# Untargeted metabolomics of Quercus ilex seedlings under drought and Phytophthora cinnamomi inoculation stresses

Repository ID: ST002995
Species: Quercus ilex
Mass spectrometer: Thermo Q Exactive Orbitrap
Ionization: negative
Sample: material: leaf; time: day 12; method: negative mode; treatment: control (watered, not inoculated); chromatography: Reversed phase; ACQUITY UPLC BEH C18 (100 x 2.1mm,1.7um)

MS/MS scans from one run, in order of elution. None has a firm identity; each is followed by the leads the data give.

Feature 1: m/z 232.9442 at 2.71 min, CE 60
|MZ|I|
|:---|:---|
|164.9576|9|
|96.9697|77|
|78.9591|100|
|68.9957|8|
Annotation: Likely inorganic or metal-containing ion.

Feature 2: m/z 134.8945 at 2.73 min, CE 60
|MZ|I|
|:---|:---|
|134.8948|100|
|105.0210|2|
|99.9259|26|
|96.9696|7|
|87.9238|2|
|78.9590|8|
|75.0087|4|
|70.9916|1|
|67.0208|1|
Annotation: Likely inorganic or metal-containing ion.

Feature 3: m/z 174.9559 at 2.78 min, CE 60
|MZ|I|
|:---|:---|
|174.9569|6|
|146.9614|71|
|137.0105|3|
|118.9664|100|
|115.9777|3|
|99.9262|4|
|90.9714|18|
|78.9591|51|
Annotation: Likely inorganic or metal-containing ion.

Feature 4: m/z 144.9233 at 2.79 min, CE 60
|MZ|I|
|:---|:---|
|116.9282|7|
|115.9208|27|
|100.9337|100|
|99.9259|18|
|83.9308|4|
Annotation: Likely inorganic or metal-containing ion.

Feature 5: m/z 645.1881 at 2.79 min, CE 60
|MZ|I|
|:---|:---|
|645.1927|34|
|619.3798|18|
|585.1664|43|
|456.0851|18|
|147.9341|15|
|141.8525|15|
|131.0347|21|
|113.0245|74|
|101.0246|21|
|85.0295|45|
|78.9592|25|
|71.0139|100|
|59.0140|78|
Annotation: Best ion formula, uncertain: C24H37O20-.
Annotated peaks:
- 645.1927 precursor
- 585.1664 C22H33O18-
- 131.0347 C5H7O4-
- 113.0245 C5H5O3-
- 101.0246 C4H5O3-
- 85.0295 C4H5O2-
- 71.0139 C3H3O2-
- 59.0140 C2H3O2-

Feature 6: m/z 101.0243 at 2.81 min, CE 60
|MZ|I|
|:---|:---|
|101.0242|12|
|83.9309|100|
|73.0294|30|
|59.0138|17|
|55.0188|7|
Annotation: Ion formula C4H5O3-; adduct and structure open. The spectrum may be mixed.

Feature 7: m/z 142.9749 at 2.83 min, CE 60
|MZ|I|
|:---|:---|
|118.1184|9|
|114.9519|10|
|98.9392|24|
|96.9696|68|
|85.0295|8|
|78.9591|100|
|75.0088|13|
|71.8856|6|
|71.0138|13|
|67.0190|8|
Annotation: Best ion formula, uncertain: CH4O6P-.
Annotated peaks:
- 96.9696 H2O4P-
- 78.9591 O3P-

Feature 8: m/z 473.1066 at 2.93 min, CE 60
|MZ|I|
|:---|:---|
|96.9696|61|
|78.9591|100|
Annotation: Best ion formula, uncertain: C16H26O14P-. This scan alone may not settle the call.
Annotated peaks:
- 96.9696 H2O4P-
- 78.9591 O3P-

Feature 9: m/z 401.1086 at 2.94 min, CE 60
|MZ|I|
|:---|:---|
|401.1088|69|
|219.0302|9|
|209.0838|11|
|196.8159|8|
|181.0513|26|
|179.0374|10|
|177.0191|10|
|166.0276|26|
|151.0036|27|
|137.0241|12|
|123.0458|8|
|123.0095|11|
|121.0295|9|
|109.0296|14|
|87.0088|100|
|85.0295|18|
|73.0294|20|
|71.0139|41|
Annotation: Best ion formula, uncertain: C17H21O11-.
Candidates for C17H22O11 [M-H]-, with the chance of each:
- 0.06 COc1cc(C2OC3OC(C(=O)O)C(O)C(O)C3OC2CO)cc(OC)c1O (in silico)
- 0.05 COc1cc(C2OC3C(OC2CO)OC(C(=O)O)C(O)C3O)cc(OC)c1O (in silico)
- 0.89 other
Annotated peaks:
- 401.1088 precursor
- 219.0302 C11H7O5-
- 181.0513 C9H9O4-
- 177.0191 C9H5O4-
- 166.0276 C8H6O4-•
- 137.0241 C7H5O3-
- 123.0458 C7H7O2-
- 121.0295 C7H5O2-
- 109.0296 C6H5O2-
- 87.0088 C3H3O3-
- 85.0295 C4H5O2-
- 73.0294 C3H5O2-
- 71.0139 C3H3O2-

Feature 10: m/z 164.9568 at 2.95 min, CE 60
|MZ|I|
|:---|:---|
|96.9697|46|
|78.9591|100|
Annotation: [M+Na-2H]- of CH5O6P; a weak lead is dihydroxymethyl dihydrogen phosphate, O=P(O)(O)OC(O)O or something close to it. Another ion of the same compound would help confirm this.
Annotated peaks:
- 96.9697 H2O4P-
- 78.9591 O3P-

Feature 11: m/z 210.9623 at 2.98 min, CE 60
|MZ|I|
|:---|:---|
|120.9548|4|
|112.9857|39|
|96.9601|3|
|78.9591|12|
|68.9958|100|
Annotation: Likely inorganic or metal-containing ion.

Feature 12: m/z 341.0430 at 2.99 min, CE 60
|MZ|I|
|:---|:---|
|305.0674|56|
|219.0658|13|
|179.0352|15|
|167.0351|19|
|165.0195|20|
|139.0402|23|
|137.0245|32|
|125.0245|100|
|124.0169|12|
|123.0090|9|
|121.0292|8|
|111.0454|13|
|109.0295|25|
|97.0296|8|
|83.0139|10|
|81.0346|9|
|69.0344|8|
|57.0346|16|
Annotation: [M+Cl]- of C15H14O7; probably Epigallocatechin, Oc1cc(O)c2c(c1)OC(c1cc(O)c(O)c(O)c1)C(O)C2 or a near isomer.
Candidates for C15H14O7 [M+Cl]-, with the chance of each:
- 0.49 Epigallocatechin, Oc1cc(O)c2c(c1)OC(c1cc(O)c(O)c(O)c1)C(O)C2
- 0.07 Oc1cc(O)c2c(c1)OC(c1ccc(O)c(O)c1O)C(O)C2
- 0.06 Oc1cc(O)c(C2Oc3cc(O)cc(O)c3CC2O)c(O)c1
- 0.04 1,3-bis(2,4,6-trihydroxyphenyl)propan-2-one, O=C(Cc1c(O)cc(O)cc1O)Cc1c(O)cc(O)cc1O
- 0.34 other
Annotated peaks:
- 305.0674 C15H13O7-
- 219.0658 C12H11O4-
- 179.0352 C9H7O4-
- 167.0351 C8H7O4-
- 165.0195 C8H5O4-
- 139.0402 C7H7O3-
- 137.0245 C7H5O3-
- 125.0245 C6H5O3-
- 124.0169 C6H4O3-•
- 121.0292 C7H5O2-
- 111.0454 C6H7O2-
- 109.0295 C6H5O2-
- 97.0296 C5H5O2-
- 83.0139 C4H3O2-
- 81.0346 C5H5O-
- 69.0344 C4H5O-
- 57.0346 C3H5O-

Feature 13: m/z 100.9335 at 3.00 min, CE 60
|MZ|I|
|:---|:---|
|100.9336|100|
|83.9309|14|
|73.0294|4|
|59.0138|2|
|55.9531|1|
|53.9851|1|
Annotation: Likely inorganic or metal-containing ion. This scan alone may not settle the call.

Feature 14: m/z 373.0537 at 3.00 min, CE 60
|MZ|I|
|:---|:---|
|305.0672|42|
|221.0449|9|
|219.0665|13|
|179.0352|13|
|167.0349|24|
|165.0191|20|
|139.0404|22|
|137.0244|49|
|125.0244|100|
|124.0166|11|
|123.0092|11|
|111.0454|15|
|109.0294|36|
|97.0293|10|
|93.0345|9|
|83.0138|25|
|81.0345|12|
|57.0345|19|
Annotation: Best ion formula, uncertain: C16H14NaO9-. Another ion of the same compound would help confirm this.
Annotated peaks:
- 305.0672 C15H13O7-
- 221.0449 C11H9O5-
- 219.0665 C12H11O4-
- 179.0352 C9H7O4-
- 167.0349 C8H7O4-
- 165.0191 C8H5O4-
- 139.0404 C7H7O3-
- 137.0244 C7H5O3-
- 125.0244 C6H5O3-
- 124.0166 C6H4O3-•
- 111.0454 C6H7O2-
- 109.0294 C6H5O2-
- 97.0293 C5H5O2-
- 93.0345 C6H5O-
- 83.0138 C4H3O2-
- 81.0345 C5H5O-
- 57.0345 C3H5O-

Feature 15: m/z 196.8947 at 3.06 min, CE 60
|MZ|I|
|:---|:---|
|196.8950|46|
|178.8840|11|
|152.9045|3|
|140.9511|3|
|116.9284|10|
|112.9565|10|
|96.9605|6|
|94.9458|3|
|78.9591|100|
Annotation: Likely inorganic or metal-containing ion.

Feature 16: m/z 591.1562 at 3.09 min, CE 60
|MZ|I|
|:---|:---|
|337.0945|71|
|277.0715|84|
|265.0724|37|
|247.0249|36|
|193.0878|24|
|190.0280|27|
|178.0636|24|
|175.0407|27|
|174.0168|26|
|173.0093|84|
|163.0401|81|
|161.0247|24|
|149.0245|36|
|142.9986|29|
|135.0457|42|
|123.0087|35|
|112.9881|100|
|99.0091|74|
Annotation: Best ion formula, uncertain: C24H31O17-.
Annotated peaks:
- 277.0715 C14H13O6-
- 265.0724 C13H13O6-
- 247.0249 C12H7O6-
- 193.0878 C11H13O3-
- 190.0280 C10H6O4-•
- 178.0636 C10H10O3-•
- 175.0407 C10H7O3-
- 174.0168 C6H6O6-•
- 173.0093 C6H5O6-
- 163.0401 C9H7O3-
- 161.0247 C9H5O3-
- 149.0245 C8H5O3-
- 142.9986 C5H3O5-
- 135.0457 C8H7O2-
- 112.9881 C4HO4-
- 99.0091 C4H3O3-

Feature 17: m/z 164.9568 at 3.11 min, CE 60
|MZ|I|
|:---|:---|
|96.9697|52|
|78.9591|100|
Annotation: [M+Na-2H]- of CH5O6P; a weak lead is dihydroxymethyl dihydrogen phosphate, O=P(O)(O)OC(O)O or something close to it. Another ion of the same compound would help confirm this.
Annotated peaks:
- 96.9697 H2O4P-
- 78.9591 O3P-

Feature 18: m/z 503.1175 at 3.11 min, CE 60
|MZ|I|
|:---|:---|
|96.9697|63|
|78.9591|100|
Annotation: Ranked ion formulas (unconfirmed): C17H28O15P- (78% of fragment height). Top candidate: [M-H]- of C17H29O15P. If C17H28O15P-: fragment formulas: 96.9697 H2O4P-, 78.9591 O3P-. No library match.

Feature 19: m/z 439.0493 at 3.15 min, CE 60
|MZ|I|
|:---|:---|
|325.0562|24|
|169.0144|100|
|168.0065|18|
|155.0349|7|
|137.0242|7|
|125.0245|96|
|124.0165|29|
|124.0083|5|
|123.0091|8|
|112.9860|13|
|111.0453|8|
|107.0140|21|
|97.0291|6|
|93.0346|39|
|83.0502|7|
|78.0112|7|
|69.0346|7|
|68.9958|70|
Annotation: Best ion formula, uncertain: C16H14F3O11-.
Annotated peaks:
- 325.0562 C14H13O9-
- 169.0144 C7H5O5-
- 168.0065 C7H4O5-•
- 155.0349 C7H7O4-
- 137.0242 C7H5O3-
- 125.0245 C6H5O3-
- 124.0165 C6H4O3-•
- 112.9860 C2F3O2-
- 111.0453 C6H7O2-
- 97.0291 C5H5O2-
- 93.0346 C6H5O-
- 83.0502 C5H7O-
- 69.0346 C4H5O-
- 68.9958 CF3-

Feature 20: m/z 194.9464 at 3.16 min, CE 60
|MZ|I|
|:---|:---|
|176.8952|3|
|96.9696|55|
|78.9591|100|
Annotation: Likely inorganic or metal-containing ion.

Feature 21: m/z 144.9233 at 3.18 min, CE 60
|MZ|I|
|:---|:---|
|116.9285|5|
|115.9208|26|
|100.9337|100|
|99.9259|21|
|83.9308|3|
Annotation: Likely inorganic or metal-containing ion.

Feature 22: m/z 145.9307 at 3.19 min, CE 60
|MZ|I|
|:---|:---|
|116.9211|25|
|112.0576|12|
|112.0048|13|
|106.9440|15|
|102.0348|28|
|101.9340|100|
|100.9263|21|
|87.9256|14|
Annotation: Likely inorganic or metal-containing ion.

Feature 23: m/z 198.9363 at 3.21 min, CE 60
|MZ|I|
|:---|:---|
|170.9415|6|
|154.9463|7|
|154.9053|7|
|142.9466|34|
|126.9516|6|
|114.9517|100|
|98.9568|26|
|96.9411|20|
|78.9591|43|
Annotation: Likely inorganic or metal-containing ion.

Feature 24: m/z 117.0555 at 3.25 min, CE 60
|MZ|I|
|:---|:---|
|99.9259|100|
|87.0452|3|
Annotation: Ion formula C5H9O3-; adduct and structure open. The spectrum may be mixed.

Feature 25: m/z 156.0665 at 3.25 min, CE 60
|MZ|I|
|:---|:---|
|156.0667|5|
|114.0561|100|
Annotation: Tentatively N-acetylproline, CC(=O)N1CCCC1C(=O)O (C7H11NO3, [M-H]-). This scan alone may not settle the call.
Candidates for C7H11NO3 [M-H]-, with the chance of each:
- 0.53 N-acetylproline, CC(=O)N1CCCC1C(=O)O
- 0.47 other
Annotated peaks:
- 156.0667 precursor
- 114.0561 C5H8NO2-
